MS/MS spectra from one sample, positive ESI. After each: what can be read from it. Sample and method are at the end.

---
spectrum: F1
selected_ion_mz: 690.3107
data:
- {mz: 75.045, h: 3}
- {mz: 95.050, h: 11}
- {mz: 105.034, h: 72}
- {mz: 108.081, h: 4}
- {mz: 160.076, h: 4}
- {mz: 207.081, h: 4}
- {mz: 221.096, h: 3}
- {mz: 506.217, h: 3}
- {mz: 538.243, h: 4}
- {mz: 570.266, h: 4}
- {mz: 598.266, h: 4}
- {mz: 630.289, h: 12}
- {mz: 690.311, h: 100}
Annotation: Neutral losses: C2H4O2 to 630.289. Low-mass fragments fit 108.081 C7H10N+, 95.050 C6H7O+. Ranked ion formulas (unconfirmed): C35H48NO13+ 0.41. CE 27.5.

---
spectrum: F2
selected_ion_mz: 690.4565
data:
- {mz: 55.055, h: 60, label: "C4H7+"}
- {mz: 67.055, h: 68, label: "C5H7+"}
- {mz: 79.055, h: 94, label: "C6H7+"}
- {mz: 81.070, h: 100, label: "C6H9+"}
- {mz: 83.086, h: 40, label: "C6H11+"}
- {mz: 91.055, h: 56, label: "C7H7+"}
- {mz: 93.070, h: 52, label: "C7H9+"}
- {mz: 95.050, h: 77, label: "C6H7O+"}
- {mz: 95.086, h: 28, label: "C7H11+"}
- {mz: 105.070, h: 51, label: "C8H9+"}
- {mz: 107.049, h: 35, label: "C7H7O+"}
- {mz: 107.086, h: 47, label: "C8H11+"}
- {mz: 109.065, h: 38, label: "C7H9O+"}
- {mz: 117.070, h: 31, label: "C9H9+"}
- {mz: 119.086, h: 49, label: "C9H11+"}
- {mz: 121.101, h: 26, label: "C9H13+"}
- {mz: 131.085, h: 29, label: "C10H11+"}
- {mz: 133.101, h: 36, label: "C10H13+"}
- {mz: 145.101, h: 32, label: "C11H13+"}
- {mz: 163.111, h: 26, label: "C11H15O+"}
- {mz: 223.132, h: 37}
- {mz: 275.200, h: 59, label: "C18H27O2+"}
- {mz: 289.179, h: 52, label: "C18H25O3+"}
- {mz: 293.211, h: 32, label: "C18H29O3+"}
- {mz: 363.215, h: 64, label: "C21H31O5+"}
- {mz: 367.247, h: 33, label: "C21H35O5+"}
- {mz: 637.411, h: 36, label: "C39H57O7+ (loss of 2 H2O + NH3)"}
- {mz: 655.419, h: 47, label: "C39H59O8+ (loss of H2O + NH3)"}
Annotation: Tentative composition C39H64NO9+. (p = 0.83). CE 27.5.

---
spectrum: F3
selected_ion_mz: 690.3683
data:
- {mz: 55.055, h: 16, label: "C4H7+"}
- {mz: 57.034, h: 14, label: "C3H5O+"}
- {mz: 67.055, h: 21, label: "C5H7+"}
- {mz: 79.055, h: 28, label: "C6H7+"}
- {mz: 81.034, h: 51, label: "C5H5O+"}
- {mz: 81.070, h: 26, label: "C6H9+"}
- {mz: 83.050, h: 18, label: "C5H7O+"}
- {mz: 83.086, h: 22, label: "C6H11+"}
- {mz: 85.029, h: 21, label: "C4H5O2+"}
- {mz: 91.055, h: 30, label: "C7H7+"}
- {mz: 93.070, h: 24, label: "C7H9+"}
- {mz: 95.050, h: 23, label: "C6H7O+"}
- {mz: 95.086, h: 12, label: "C7H11+"}
- {mz: 105.070, h: 20, label: "C8H9+"}
- {mz: 107.049, h: 11, label: "C7H7O+"}
- {mz: 107.086, h: 14, label: "C8H11+"}
- {mz: 119.086, h: 17, label: "C9H11+"}
- {mz: 121.101, h: 11, label: "C9H13+"}
- {mz: 147.117, h: 10, label: "C11H15+"}
- {mz: 157.101, h: 11, label: "C12H13+"}
- {mz: 163.112, h: 15, label: "C11H15O+"}
- {mz: 175.111, h: 11, label: "C12H15O+"}
- {mz: 193.122, h: 31, label: "C12H17O2+"}
- {mz: 211.133, h: 43, label: "C12H19O3+"}
- {mz: 283.153, h: 49, label: "C15H23O5+"}
- {mz: 285.169, h: 41, label: "C15H25O5+"}
- {mz: 475.268, h: 11}
- {mz: 493.279, h: 100, label: "C27H41O8+"}
Annotation: Tentatively the lipid MGDG 24:5;O4 (C33H52O14, [M+NH4]+). (p = 0.52). CE 27.5.

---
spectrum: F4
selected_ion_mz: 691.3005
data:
- {mz: 280.096, h: 12, label: "C17H14NO3+"}
- {mz: 292.096, h: 27, label: "C18H14NO3+"}
- {mz: 294.112, h: 6, label: "C18H16NO3+"}
- {mz: 307.120, h: 14, label: "C19H17NO3+•"}
- {mz: 308.092, h: 10, label: "C18H14NO4+"}
- {mz: 322.107, h: 29, label: "C19H16NO4+"}
- {mz: 323.114, h: 5, label: "C16H19O7+"}
- {mz: 337.130, h: 5}
- {mz: 338.138, h: 100, label: "C20H20NO4+"}
- {mz: 339.142, h: 5}
- {mz: 353.162, h: 30, label: "C21H23NO4+•"}
- {mz: 691.295, h: 7, label: "C41H43N2O8+ (precursor)"}
Annotation: Tentative composition C41H43N2O8+. (p = 0.58). CE 27.5.
Structure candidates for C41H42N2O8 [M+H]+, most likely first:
- COc1cc(Cc2cc(OC)c(OC)cc2Cc2nccc3cc(OC)c(OC)cc23)c(Cc2nccc3cc(OC)c(OC)cc23)cc1OC (0.38)
- something else (0.62)

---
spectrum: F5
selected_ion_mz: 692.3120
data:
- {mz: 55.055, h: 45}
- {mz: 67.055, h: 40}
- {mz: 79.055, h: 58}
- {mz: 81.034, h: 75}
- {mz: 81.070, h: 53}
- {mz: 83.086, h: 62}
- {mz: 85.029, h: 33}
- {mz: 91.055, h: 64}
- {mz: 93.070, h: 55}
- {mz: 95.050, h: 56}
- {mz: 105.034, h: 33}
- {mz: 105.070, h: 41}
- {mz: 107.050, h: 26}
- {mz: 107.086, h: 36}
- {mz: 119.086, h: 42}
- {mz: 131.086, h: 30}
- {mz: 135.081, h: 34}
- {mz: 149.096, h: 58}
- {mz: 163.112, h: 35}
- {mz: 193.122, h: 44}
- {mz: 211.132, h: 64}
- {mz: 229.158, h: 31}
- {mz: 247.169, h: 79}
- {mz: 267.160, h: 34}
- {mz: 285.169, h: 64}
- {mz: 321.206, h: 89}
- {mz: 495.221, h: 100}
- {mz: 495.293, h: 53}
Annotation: Ranked ion formulas (unconfirmed): C31H50NO16+ 0.88. Top candidate: [M+NH4]+ of C31H46O16. If C31H50NO16+: assigned ions: 495.221 C25H35O10+, 321.206 C19H29O4+, 285.169 C15H25O5+, 267.160 C15H23O4+, 247.169 C16H23O2+, 229.158 C16H21O+, 211.132 C12H19O3+, 193.122 C12H17O2+, 163.112 C11H15O+, 149.096 C10H13O+, 135.081 C9H11O+, 131.086 C10H11+, 119.086 C9H11+, 107.086 C8H11+, 107.050 C7H7O+, 105.070 C8H9+, 105.034 C7H5O+, 95.050 C6H7O+, 93.070 C7H9+, 91.055 C7H7+, 85.029 C4H5O2+, 83.086 C6H11+, 81.070 C6H9+, 81.034 C5H5O+, 79.055 C6H7+, 67.055 C5H7+, 55.055 C4H7+. CE 27.5.

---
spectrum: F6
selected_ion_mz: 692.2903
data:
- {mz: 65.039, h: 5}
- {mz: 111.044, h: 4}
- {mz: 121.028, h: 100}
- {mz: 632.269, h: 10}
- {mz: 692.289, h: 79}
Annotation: Ranked ion formulas (unconfirmed): C34H46NO14+ 0.55. If C34H46NO14+: fragment formulas: 632.269 C32H42NO12+, 121.028 C7H5O2+, 111.044 C6H7O2+, 65.039 C5H5+. CE 27.5.

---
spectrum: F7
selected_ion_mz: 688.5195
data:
- {mz: 55.055, h: 4, label: "C4H7+"}
- {mz: 57.071, h: 33, label: "C4H9+"}
- {mz: 67.055, h: 6, label: "C5H7+"}
- {mz: 69.071, h: 4, label: "C5H9+"}
- {mz: 71.086, h: 27, label: "C5H11+"}
- {mz: 73.065, h: 9, label: "C4H9O+"}
- {mz: 81.070, h: 5, label: "C6H9+"}
- {mz: 85.102, h: 18, label: "C6H13+"}
- {mz: 87.045, h: 10, label: "C4H7O2+"}
- {mz: 89.060, h: 100, label: "C4H9O2+"}
- {mz: 97.102, h: 5, label: "C7H13+"}
- {mz: 117.091, h: 9, label: "C6H13O2+"}
- {mz: 133.086, h: 60, label: "C6H13O3+"}
- {mz: 169.195, h: 5, label: "C12H25+"}
- {mz: 177.112, h: 23, label: "C8H17O4+"}
- {mz: 221.138, h: 4, label: "C10H21O5+"}
- {mz: 257.247, h: 8, label: "C16H33O2+"}
- {mz: 301.273, h: 5, label: "C18H37O3+"}
Annotation: Tentatively CCCCCCCCCCCCOCCOCCOCCOCCOCCOCCOCCOCCOCCOCCOCCO or a related isomer (C34H70O12, [M+NH4]+). (p = 0.56). CE 27.5.
Structure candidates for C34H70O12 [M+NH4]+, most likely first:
- CCCCCCCCCCCCOCCOCCOCCOCCOCCOCCOCCOCCOCCOCCOCCO (0.56)
- something else (0.44)

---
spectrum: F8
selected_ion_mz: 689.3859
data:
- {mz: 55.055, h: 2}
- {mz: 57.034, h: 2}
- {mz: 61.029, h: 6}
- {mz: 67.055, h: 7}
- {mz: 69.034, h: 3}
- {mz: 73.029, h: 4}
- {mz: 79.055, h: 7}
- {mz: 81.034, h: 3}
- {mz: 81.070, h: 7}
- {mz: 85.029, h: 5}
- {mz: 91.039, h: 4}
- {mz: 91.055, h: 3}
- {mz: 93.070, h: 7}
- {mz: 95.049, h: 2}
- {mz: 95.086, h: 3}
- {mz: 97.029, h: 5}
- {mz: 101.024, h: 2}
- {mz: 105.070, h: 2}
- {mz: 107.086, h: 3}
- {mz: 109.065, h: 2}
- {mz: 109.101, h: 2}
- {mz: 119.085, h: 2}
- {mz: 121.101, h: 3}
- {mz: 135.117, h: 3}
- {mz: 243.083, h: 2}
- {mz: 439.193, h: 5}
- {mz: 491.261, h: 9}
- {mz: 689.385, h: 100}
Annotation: Low-mass fragments fit 135.117 C10H15+, 121.101 C9H13+, 119.085 C9H11+, 109.101 C8H13+, 109.065 C7H9O+, 107.086 C8H11+, 105.070 C8H9+, 101.024 C4H5O3+, 97.029 C5H5O2+, 95.086 C7H11+, 95.049 C6H7O+, 93.070 C7H9+, 91.055 C7H7+, 91.039 C3H7O3+, 85.029 C4H5O2+, 81.070 C6H9+, 81.034 C5H5O+, 79.055 C6H7+, 73.029 C3H5O2+, 69.034 C4H5O+, 67.055 C5H7+, 61.029 C2H5O2+, 57.034 C3H5O+, 55.055 C4H7+. Often a marker: 91.055 (benzyl or tropylium); isomers are possible. Ranked ion formulas (unconfirmed): C31H62O14P+ 0.23; C33H57N2O13+ 0.11; C36H58NaO11+ 0.08. CE 27.5.

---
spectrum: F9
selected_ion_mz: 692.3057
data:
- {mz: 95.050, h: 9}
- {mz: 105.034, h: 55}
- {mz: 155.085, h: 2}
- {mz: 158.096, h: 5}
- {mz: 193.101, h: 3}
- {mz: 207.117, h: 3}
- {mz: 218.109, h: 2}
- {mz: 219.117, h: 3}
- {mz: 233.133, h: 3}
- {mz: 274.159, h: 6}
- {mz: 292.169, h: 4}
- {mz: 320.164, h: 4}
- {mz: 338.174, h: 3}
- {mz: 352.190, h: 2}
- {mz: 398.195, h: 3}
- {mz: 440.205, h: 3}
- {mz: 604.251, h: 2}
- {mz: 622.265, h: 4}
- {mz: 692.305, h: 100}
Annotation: Low-mass fragments fit 158.096 C11H12N+, 95.050 C6H7O+. Ranked ion formulas (unconfirmed): C38H46NO11+ 0.42. CE 27.5.

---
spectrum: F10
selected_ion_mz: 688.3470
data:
- {mz: 56.050, h: 2, label: "C3H6N+"}
- {mz: 58.066, h: 7, label: "C3H8N+"}
- {mz: 91.055, h: 3, label: "C7H7+"}
- {mz: 95.050, h: 8, label: "C6H7O+"}
- {mz: 105.034, h: 45, label: "C7H5O+"}
- {mz: 105.070, h: 2, label: "C8H9+"}
- {mz: 107.049, h: 3, label: "C7H7O+"}
- {mz: 108.081, h: 6, label: "C7H10N+"}
- {mz: 122.096, h: 12, label: "C8H12N+"}
- {mz: 129.070, h: 3, label: "C10H9+"}
- {mz: 141.070, h: 2, label: "C11H9+"}
- {mz: 143.085, h: 2, label: "C11H11+"}
- {mz: 155.086, h: 3, label: "C12H11+"}
- {mz: 167.086, h: 3, label: "C13H11+"}
- {mz: 306.186, h: 3, label: "C21H24NO+"}
- {mz: 428.222, h: 5, label: "C28H30NO3+"}
- {mz: 460.247, h: 3, label: "C29H34NO4+"}
- {mz: 550.258, h: 6, label: "C32H38O8+•"}
- {mz: 582.285, h: 5, label: "C36H40NO6+"}
- {mz: 600.295, h: 3, label: "C36H42NO7+ (loss of C4H8O2)"}
- {mz: 670.335, h: 4}
- {mz: 688.346, h: 100, label: "C40H50NO9+ (precursor)"}
Annotation: Tentative composition C40H50NO9+. (p = 0.60). CE 27.5.

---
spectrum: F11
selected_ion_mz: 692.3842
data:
- {mz: 55.055, h: 23, label: "C4H7+"}
- {mz: 67.055, h: 35, label: "C5H7+"}
- {mz: 79.055, h: 43, label: "C6H7+"}
- {mz: 81.034, h: 88, label: "C5H5O+"}
- {mz: 81.070, h: 42, label: "C6H9+"}
- {mz: 83.050, h: 27, label: "C5H7O+"}
- {mz: 83.086, h: 32, label: "C6H11+"}
- {mz: 85.029, h: 38, label: "C4H5O2+"}
- {mz: 91.055, h: 50, label: "C7H7+"}
- {mz: 93.070, h: 32, label: "C7H9+"}
- {mz: 95.050, h: 44, label: "C6H7O+"}
- {mz: 97.029, h: 39, label: "C5H5O2+"}
- {mz: 105.070, h: 44, label: "C8H9+"}
- {mz: 119.086, h: 31, label: "C9H11+"}
- {mz: 131.086, h: 24, label: "C10H11+"}
- {mz: 133.101, h: 26, label: "C10H13+"}
- {mz: 147.117, h: 25, label: "C11H15+"}
- {mz: 157.049, h: 29, label: "C7H9O4+"}
- {mz: 175.112, h: 24, label: "C12H15O+"}
- {mz: 193.122, h: 53, label: "C12H17O2+"}
- {mz: 211.133, h: 83, label: "C12H19O3+"}
- {mz: 267.159, h: 38, label: "C15H23O4+"}
- {mz: 285.169, h: 79, label: "C15H25O5+"}
- {mz: 349.237, h: 39, label: "C21H33O4+"}
- {mz: 350.240, h: 73}
- {mz: 459.274, h: 24}
- {mz: 477.284, h: 35}
- {mz: 495.295, h: 100, label: "C27H43O8+"}
Annotation: Tentatively the lipid MGDG 24:4;O4 (C33H54O14, [M+NH4]+). (p = 0.55). CE 27.5.

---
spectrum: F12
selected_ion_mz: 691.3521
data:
- {mz: 55.055, h: 5, label: "C4H7+"}
- {mz: 57.034, h: 4, label: "C3H5O+"}
- {mz: 67.055, h: 10, label: "C5H7+"}
- {mz: 69.071, h: 7, label: "C5H9+"}
- {mz: 79.055, h: 9, label: "C6H7+"}
- {mz: 81.070, h: 13, label: "C6H9+"}
- {mz: 91.055, h: 7, label: "C7H7+"}
- {mz: 93.070, h: 13, label: "C7H9+"}
- {mz: 95.050, h: 5, label: "C6H7O+"}
- {mz: 95.086, h: 9, label: "C7H11+"}
- {mz: 105.034, h: 4, label: "C7H5O+"}
- {mz: 105.070, h: 11, label: "C8H9+"}
- {mz: 107.086, h: 9, label: "C8H11+"}
- {mz: 109.065, h: 5, label: "C7H9O+"}
- {mz: 109.101, h: 4, label: "C8H13+"}
- {mz: 119.086, h: 7, label: "C9H11+"}
- {mz: 121.065, h: 5, label: "C8H9O+"}
- {mz: 121.101, h: 4, label: "C9H13+"}
- {mz: 131.085, h: 8, label: "C10H11+"}
- {mz: 133.101, h: 9, label: "C10H13+"}
- {mz: 145.101, h: 7, label: "C11H13+"}
- {mz: 147.117, h: 5, label: "C11H15+"}
- {mz: 163.111, h: 4, label: "C11H15O+"}
- {mz: 257.190, h: 5, label: "C18H25O+"}
- {mz: 275.200, h: 36, label: "C18H27O2+"}
- {mz: 293.210, h: 5, label: "C18H29O3+"}
- {mz: 349.237, h: 100, label: "C21H33O4+"}
- {mz: 350.240, h: 6}
Annotation: Tentative composition C33H55O15+. (p = 0.85). CE 27.5.

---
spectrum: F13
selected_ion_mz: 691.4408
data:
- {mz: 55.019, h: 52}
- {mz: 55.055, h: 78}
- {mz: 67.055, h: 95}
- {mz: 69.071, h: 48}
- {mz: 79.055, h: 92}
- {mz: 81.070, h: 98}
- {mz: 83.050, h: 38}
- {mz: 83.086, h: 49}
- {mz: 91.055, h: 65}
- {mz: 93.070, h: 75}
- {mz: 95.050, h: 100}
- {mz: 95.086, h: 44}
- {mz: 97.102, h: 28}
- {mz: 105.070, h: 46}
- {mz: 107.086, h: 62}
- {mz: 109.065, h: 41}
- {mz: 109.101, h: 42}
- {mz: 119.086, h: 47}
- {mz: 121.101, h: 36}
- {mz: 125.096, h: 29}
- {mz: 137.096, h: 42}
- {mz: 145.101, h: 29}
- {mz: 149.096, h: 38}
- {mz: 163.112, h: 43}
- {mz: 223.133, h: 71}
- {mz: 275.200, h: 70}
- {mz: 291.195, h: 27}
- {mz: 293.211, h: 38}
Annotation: Ranked ion formulas (unconfirmed): C39H63O10+ 0.55. Top candidate: [M+H]+ of C39H62O10. If C39H63O10+: fragment formulas: 293.211 C18H29O3+, 291.195 C18H27O3+, 275.200 C18H27O2+, 223.133 C13H19O3+, 163.112 C11H15O+, 149.096 C10H13O+, 145.101 C11H13+, 137.096 C9H13O+, 125.096 C8H13O+, 121.101 C9H13+, 119.086 C9H11+, 109.101 C8H13+, 109.065 C7H9O+, 107.086 C8H11+, 105.070 C8H9+, 97.102 C7H13+, 95.086 C7H11+, 95.050 C6H7O+, 93.070 C7H9+, 91.055 C7H7+, 83.086 C6H11+, 83.050 C5H7O+, 81.070 C6H9+, 79.055 C6H7+, 69.071 C5H9+, 67.055 C5H7+, 55.055 C4H7+, 55.019 C3H3O+. CE 27.5.

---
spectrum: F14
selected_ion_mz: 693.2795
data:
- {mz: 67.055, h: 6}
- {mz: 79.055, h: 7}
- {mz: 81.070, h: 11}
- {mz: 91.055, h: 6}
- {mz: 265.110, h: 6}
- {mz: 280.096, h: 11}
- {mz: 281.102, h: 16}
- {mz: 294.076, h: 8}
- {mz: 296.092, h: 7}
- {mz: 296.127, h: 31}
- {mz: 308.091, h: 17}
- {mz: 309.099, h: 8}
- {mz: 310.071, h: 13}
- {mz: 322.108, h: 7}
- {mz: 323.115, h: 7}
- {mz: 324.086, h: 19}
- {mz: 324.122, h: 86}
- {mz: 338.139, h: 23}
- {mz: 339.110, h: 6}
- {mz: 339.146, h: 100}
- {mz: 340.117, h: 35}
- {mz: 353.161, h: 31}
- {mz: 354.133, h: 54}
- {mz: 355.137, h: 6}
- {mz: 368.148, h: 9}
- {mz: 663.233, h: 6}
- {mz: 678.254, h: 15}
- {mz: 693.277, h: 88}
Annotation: Low-mass fragments fit 91.055 C7H7+, 81.070 C6H9+, 79.055 C6H7+, 67.055 C5H7+. CE 27.5.

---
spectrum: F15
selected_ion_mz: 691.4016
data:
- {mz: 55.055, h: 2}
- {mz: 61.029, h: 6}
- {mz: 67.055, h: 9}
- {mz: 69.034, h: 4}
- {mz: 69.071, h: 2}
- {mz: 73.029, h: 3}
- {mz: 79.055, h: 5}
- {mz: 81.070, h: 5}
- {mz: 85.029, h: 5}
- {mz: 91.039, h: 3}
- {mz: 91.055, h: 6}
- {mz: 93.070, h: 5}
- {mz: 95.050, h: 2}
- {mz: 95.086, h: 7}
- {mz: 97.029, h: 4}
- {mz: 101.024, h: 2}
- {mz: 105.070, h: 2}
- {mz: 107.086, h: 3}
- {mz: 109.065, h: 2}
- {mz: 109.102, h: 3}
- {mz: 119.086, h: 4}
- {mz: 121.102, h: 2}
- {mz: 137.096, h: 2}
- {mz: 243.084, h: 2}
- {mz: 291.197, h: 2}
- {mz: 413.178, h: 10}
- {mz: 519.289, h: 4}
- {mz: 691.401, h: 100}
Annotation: Low-mass fragments fit 137.096 C9H13O+, 121.102 C9H13+, 119.086 C9H11+, 109.102 C8H13+, 109.065 C7H9O+, 107.086 C8H11+, 105.070 C8H9+, 101.024 C4H5O3+, 97.029 C5H5O2+, 95.086 C7H11+, 95.050 C6H7O+, 93.070 C7H9+, 91.055 C7H7+, 91.039 C3H7O3+, 85.029 C4H5O2+, 81.070 C6H9+, 79.055 C6H7+, 73.029 C3H5O2+, 69.071 C5H9+, 69.034 C4H5O+, 67.055 C5H7+, 61.029 C2H5O2+. Often a marker: 91.055 (benzyl or tropylium); isomers are possible. Ranked ion formulas (unconfirmed): C36H60NaO11+ 0.10. CE 27.5.

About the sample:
Source given for the study: Aconitum carmichaelii
Acquired on: Q Exactive
Data set: Reference metabolome of Aconitum carmichaelii, several tissues, redundant spectra removed
